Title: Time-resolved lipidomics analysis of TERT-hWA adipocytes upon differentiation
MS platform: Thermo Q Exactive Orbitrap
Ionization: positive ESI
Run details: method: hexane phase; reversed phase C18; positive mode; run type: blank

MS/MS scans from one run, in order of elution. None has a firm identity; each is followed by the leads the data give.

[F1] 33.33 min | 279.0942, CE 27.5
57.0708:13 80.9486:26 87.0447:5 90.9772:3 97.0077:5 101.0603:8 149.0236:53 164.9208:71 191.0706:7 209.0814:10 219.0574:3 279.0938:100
Ion formula probably C18H16OP+. Much of the strong signal is not assigned to this ion. The spectrum may be mixed.

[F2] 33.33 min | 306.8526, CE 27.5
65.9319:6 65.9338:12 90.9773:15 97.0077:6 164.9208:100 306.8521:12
Likely inorganic or metal-containing ion.

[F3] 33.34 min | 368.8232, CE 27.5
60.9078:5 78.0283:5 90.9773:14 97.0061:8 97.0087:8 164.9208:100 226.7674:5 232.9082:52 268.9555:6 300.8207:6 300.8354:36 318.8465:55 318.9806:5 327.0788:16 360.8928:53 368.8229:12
Likely inorganic or metal-containing ion. The spectrum may be mixed.

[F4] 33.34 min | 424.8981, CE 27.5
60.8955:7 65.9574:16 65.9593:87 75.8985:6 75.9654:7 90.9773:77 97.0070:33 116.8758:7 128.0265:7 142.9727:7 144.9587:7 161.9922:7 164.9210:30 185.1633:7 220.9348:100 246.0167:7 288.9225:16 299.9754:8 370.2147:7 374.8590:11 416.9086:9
Likely inorganic or metal-containing ion.

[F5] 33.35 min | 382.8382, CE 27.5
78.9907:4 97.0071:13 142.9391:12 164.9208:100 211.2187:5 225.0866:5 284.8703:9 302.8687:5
Likely inorganic or metal-containing ion.

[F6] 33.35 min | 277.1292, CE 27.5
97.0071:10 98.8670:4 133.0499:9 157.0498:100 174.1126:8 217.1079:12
[M+H]+ of C12H20O7, probably Triethyl citrate, CCOC(=O)CC(O)(CC(=O)OCC)C(=O)OCC. Likely class: Carboxylic acids and derivatives.
Annotated peaks: 217.1079 C10H17O5+ (loss of C2H4O2); 157.0498 C7H9O4+; 133.0499 C5H9O4+
Ranked candidates for C12H20O7 [M+H]+: Triethyl citrate, CCOC(=O)CC(O)(CC(=O)OCC)C(=O)OCC 0.84; something else 0.16

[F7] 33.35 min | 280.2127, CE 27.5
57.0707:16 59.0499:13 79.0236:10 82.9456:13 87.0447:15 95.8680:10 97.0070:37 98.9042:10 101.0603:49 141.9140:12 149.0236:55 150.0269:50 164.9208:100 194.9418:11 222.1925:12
Ion formula probably C13H30NO5+. The spectrum may be mixed.

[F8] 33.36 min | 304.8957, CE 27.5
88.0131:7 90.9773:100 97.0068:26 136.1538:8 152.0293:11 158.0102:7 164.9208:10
Likely inorganic or metal-containing ion. This scan alone may not settle the call.
